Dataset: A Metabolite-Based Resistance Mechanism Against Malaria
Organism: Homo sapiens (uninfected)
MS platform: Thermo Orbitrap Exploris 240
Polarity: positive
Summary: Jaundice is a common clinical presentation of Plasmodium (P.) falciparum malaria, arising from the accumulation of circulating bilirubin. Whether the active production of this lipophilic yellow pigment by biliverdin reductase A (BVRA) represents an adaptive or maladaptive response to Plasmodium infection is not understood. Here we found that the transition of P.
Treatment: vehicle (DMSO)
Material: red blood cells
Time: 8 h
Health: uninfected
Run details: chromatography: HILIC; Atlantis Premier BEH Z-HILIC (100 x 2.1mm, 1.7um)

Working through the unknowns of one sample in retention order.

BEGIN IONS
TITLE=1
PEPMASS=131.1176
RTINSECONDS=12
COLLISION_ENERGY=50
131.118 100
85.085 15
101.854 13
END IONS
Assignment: Composition C6H15N2O+; not identified further. A better scan would help confirm this.

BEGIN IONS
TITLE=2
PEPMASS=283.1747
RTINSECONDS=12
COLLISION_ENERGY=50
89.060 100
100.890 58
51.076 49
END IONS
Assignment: Best ion formula, uncertain: C12H27O7+.

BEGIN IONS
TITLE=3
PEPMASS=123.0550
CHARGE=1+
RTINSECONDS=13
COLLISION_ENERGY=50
123.055 100 C6H7N2O+ (precursor)
80.049 17 C5H6N+ loss of HNCO
76.094 6
96.045 5 C5H6NO+ loss of HCN
84.041 3
66.075 3
END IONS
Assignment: [M+H]+ of C6H6N2O; a weak lead is Isonicotinamide, NC(=O)c1ccncc1 or something close to it. Estimated probability 0.53.
Chance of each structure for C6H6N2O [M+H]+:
- 0.30 Nicotinamide, NC(=O)c1cccnc1
- 0.30 Isonicotinamide, NC(=O)c1ccncc1
- 0.40 not listed

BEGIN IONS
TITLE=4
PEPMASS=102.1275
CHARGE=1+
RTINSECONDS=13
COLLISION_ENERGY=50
102.128 100 C6H16N+ (precursor)
74.097 13 C4H12N+ loss of C2H4
58.065 7 C3H8N+ loss of C3H8
46.065 5 C2H8N+ loss of C4H8
END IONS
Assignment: [M+H]+ of C6H15N; a weak lead is Triethylamine, CCN(CC)CC or something close to it. Estimated probability 0.51.
Chance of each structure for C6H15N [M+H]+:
- 0.48 Triethylamine, CCN(CC)CC
- 0.52 not listed

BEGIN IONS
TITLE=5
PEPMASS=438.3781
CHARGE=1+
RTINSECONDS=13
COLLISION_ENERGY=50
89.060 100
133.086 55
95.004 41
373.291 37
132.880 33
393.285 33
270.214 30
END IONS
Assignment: Best ion formula, uncertain: C23H52NO6+. A better scan would help confirm this. Some main peaks are unassigned, so the spectrum may be mixed.

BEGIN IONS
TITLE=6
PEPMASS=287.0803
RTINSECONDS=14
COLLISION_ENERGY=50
177.067 100 C7H14O3P+
180.081 92
97.005 34 CH6O3P+
81.070 32 C6H9+
181.089 31
99.080 26 C6H11O+
157.943 16
138.876 15
115.994 14
END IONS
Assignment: Best ion formula, uncertain: C9H21O6P2+. Estimated probability 0.70.
Chance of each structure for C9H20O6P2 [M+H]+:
- 0.37 CCC1(COP(C)(=O)OC)COP(C)(=O)OC1
- 0.63 not listed

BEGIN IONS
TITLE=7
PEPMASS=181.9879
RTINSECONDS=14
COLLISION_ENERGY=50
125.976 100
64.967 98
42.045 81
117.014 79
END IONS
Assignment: Likely inorganic or metal-containing ion. A better scan would help confirm this. Estimated probability 0.78. The spectrum may be mixed.

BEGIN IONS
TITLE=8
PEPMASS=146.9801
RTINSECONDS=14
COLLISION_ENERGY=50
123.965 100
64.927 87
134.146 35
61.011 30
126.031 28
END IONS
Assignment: Likely inorganic or metal-containing ion. A better scan would help confirm this. Estimated probability 0.78.

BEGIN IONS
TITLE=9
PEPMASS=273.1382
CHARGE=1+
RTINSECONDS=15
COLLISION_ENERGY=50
167.073 100 C12H9N+•
180.081 95 C13H10N+ loss of C6H7N
273.140 71 C19H17N2+ (precursor)
169.091 32
176.805 27
END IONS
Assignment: Best ion formula, uncertain: C19H17N2+. Estimated probability 0.71.
Chance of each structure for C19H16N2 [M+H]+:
- 0.28 N,N'-diphenylbenzenecarboximidamide, c1ccc(N=C(Nc2ccccc2)c2ccccc2)cc1
- 0.03 C1=CC(=CNc2ccccc2)C(C=Nc2ccccc2)=C1
- 0.69 not listed

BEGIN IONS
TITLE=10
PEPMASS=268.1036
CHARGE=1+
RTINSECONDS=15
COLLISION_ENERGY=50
136.062 100 C5H6N5+
221.855 19
189.792 18
57.893 17
107.965 16
50.080 16
END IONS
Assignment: Best ion formula, uncertain: C10H14N5O4+. Estimated probability 0.74.
Chance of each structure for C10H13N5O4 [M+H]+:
- 0.14 2-(hydroxymethyl)-5-(2-imino-1H-purin-9-yl)oxolane-3,4-diol, N=c1nc2c(c[nH]1)ncn2C1OC(CO)C(O)C1O
- 0.03 2-(6-aminopurin-9-yl)oxane-3,4,5-triol, Nc1ncnc2c1ncn2C1OCC(O)C(O)C1O
- 0.03 Nc1nncc2c1ncn2C1OC(CO)C(O)C1O
- 0.80 not listed

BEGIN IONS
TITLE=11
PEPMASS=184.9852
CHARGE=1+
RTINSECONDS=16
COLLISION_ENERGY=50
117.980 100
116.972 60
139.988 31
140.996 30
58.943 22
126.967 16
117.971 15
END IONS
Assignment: Likely inorganic or metal-containing ion. Estimated probability 0.80.

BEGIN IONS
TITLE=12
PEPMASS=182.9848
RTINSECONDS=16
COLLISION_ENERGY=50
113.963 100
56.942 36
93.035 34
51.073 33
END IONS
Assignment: Likely inorganic or metal-containing ion. A better scan would help confirm this. Estimated probability 0.78.

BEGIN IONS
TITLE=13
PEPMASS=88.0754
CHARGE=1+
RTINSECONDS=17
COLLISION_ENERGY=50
88.076 100 C4H10NO+ (precursor)
70.065 40 C4H8N+ loss of H2O
43.018 16 C2H3O+ loss of C2H7N
83.969 10
61.934 10
END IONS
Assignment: C4H10NO+; most likely C4H9NO as [M+H]+. No structure assigned. Estimated probability 0.83.
Chance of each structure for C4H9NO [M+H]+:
- 0.17 2-(1-Aziridinyl)ethanol, OCCN1CC1
- 0.04 3-aminobut-3-en-2-ol, C=C(N)C(C)O
- 0.03 (1-methylaziridin-2-yl)methanol, CN1CC1CO
- 0.76 not listed

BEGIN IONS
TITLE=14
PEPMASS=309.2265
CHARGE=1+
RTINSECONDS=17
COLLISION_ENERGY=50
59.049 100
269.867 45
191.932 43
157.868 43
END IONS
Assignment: Best ion formula, uncertain: C15H33O6+. Some main peaks are unassigned, so the spectrum may be mixed.

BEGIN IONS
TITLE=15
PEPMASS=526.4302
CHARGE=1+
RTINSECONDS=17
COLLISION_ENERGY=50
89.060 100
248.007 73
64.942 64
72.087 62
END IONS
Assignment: Best ion formula, uncertain: C27H60NO8+. A better scan would help confirm this. Some main peaks are unassigned, so the spectrum may be mixed.

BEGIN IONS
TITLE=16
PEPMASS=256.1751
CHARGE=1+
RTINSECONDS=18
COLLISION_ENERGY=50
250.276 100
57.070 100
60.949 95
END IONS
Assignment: Best ion formula, uncertain: C10H26NO6+. This ion alone may not settle the call.

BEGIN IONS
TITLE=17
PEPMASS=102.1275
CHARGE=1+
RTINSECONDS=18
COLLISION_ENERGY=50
102.128 100 C6H16N+ (precursor)
74.096 9 C4H12N+ loss of C2H4
58.065 9 C3H8N+ loss of C3H8
67.939 5
56.011 5
END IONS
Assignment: C6H16N+; most likely C6H15N as [M+H]+. No structure assigned. Class: Organonitrogen compounds. Estimated probability 0.83.
Chance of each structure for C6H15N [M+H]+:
- 0.41 Triethylamine, CCN(CC)CC
- 0.26 hexylamine, CCCCCCN
- 0.05 methanidyl(pentan-2-yl)azanium, [CH2-][NH2+]C(C)CCC
- 0.28 not listed

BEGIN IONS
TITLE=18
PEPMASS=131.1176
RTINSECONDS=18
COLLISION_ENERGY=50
131.118 100 C6H15N2O+ (precursor)
57.070 16 C4H9+ loss of C2H6N2O
88.076 13 C4H10NO+ loss of C2H5N
97.085 12
END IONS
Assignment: C6H15N2O+; most likely C6H14N2O as [M+H]+. No structure assigned. Estimated probability 0.80.

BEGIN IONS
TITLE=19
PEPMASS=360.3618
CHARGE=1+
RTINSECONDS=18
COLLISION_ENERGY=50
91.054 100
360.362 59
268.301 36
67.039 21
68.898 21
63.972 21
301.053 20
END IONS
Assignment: [M]+ of C25H46N; a weak lead is Cetalkonium, CCCCCCCCCCCCCCCC[N+](C)(C)Cc1ccccc1 or something close to it.

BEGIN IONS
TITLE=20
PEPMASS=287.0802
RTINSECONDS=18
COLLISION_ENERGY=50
177.067 100 C7H14O3P+
180.081 98
97.005 46 CH6O3P+
81.070 29 C6H9+
181.089 29
111.021 19 C2H8O3P+
END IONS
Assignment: C9H21O6P2+; most likely C9H20O6P2 as [M+H]+. No structure assigned. Estimated probability 0.70.
Chance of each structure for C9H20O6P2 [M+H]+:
- 0.38 CCC1(COP(C)(=O)OC)COP(C)(=O)OC1
- 0.62 not listed

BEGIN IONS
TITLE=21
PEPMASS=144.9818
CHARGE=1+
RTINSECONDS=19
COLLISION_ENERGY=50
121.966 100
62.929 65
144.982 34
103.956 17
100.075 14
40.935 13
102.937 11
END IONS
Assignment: Likely inorganic or metal-containing ion. A better scan would help confirm this. Estimated probability 0.78.

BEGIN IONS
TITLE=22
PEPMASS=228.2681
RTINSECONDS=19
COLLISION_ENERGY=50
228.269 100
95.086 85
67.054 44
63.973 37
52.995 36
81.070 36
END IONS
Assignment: Composition C15H34N+; not identified further. The spectrum may be mixed.

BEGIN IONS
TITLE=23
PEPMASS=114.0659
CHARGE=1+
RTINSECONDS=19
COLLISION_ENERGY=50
114.066 100 C4H8N3O+ (precursor)
44.049 91 C2H6N+ loss of C2H2N2O
72.081 12
86.071 7 C3H8N3+ loss of CO
END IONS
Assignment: Likely Creatinine, CN1CC(=O)NC1=N (C4H7N3O, [M+H]+). Class: Carboxylic acids and derivatives. Estimated probability 0.87.
Chance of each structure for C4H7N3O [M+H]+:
- 0.87 Creatinine, CN1CC(=O)NC1=N
- 0.13 not listed

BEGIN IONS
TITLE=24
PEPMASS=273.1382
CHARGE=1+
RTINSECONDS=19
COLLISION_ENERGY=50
180.081 100 C13H10N+ loss of C6H7N
167.073 71 C12H9N+•
273.138 34 C19H17N2+ (precursor)
207.932 25
74.906 25
END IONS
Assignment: Best ion formula, uncertain: C19H17N2+. Estimated probability 0.88.
Chance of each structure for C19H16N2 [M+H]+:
- 0.22 N,N'-diphenylbenzenecarboximidamide, c1ccc(N=C(Nc2ccccc2)c2ccccc2)cc1
- 0.78 not listed

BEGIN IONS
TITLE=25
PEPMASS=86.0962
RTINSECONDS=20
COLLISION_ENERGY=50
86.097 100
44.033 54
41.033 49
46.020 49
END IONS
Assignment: Best ion formula, uncertain: C5H12N+. Possibly formed in the source. Some main peaks are unassigned, so the spectrum may be mixed.

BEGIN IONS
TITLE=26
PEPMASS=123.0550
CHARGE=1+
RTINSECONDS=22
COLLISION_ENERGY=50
123.055 100 C6H7N2O+ (precursor)
80.049 16 C5H6N+ loss of HNCO
96.044 6 C5H6NO+ loss of HCN
76.094 6
77.001 2
END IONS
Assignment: [M+H]+ of C6H6N2O; a weak lead is Isonicotinamide, NC(=O)c1ccncc1 or something close to it. Estimated probability 0.53.
Chance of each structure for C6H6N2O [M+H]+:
- 0.30 Nicotinamide, NC(=O)c1cccnc1
- 0.30 Isonicotinamide, NC(=O)c1ccncc1
- 0.40 not listed

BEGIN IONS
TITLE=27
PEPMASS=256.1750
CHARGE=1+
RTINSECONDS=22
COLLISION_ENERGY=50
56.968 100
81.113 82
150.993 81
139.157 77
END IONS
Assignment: Best ion formula, uncertain: C10H26NO6+. This ion alone may not settle the call. Some main peaks are unassigned, so the spectrum may be mixed.

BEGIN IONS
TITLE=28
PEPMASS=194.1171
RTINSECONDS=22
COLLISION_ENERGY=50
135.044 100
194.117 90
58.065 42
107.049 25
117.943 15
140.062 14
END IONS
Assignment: Precursor loses C3H9N to 135.044. Low-mass fragments fit 107.049 C7H7O+, 58.065 C3H8N+.

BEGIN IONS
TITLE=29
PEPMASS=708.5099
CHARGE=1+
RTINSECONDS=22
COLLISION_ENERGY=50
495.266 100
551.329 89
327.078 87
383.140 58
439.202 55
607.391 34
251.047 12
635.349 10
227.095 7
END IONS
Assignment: Candidate ion formulas, none certain: C44H71NO4P+ 0.34.

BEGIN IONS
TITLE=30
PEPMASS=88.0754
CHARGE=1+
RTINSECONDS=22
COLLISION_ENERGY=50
88.076 100 C4H10NO+ (precursor)
70.065 51 C4H8N+ loss of H2O
43.018 15 C2H3O+ loss of C2H7N
83.995 9
50.999 9
END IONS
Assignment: C4H10NO+; most likely C4H9NO as [M+H]+. No structure assigned. Estimated probability 0.79.
Chance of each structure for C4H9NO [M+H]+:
- 0.10 3-aminobut-3-en-2-ol, C=C(N)C(C)O
- 0.05 2-(1-Aziridinyl)ethanol, OCCN1CC1
- 0.04 (1-methylaziridin-2-yl)methanol, CN1CC1CO
- 0.81 not listed

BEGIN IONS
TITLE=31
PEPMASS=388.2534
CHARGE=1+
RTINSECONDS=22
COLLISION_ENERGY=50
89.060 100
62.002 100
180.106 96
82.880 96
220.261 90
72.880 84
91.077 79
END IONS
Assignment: Best ion formula, uncertain: C16H38NO9+.

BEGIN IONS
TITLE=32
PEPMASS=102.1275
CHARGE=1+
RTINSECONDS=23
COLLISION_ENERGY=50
102.128 100 C6H16N+ (precursor)
74.097 11 C4H12N+ loss of C2H4
58.065 5 C3H8N+ loss of C3H8
46.065 4 C2H8N+ loss of C4H8
60.009 4
END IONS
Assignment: [M+H]+ of C6H15N; a weak lead is Triethylamine, CCN(CC)CC or something close to it. Class: Organonitrogen compounds. Estimated probability 0.51.
Chance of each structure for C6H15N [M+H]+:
- 0.47 Triethylamine, CCN(CC)CC
- 0.53 not listed

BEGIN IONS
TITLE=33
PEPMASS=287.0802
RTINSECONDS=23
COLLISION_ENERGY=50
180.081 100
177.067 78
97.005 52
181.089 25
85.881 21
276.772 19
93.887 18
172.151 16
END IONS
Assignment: Best ion formula, uncertain: C9H21O6P2+. A better scan would help confirm this. Some main peaks are unassigned, so the spectrum may be mixed.

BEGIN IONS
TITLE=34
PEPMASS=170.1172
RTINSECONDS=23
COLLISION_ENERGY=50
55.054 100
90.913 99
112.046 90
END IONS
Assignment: Composition C9H16NO2+; not identified further.
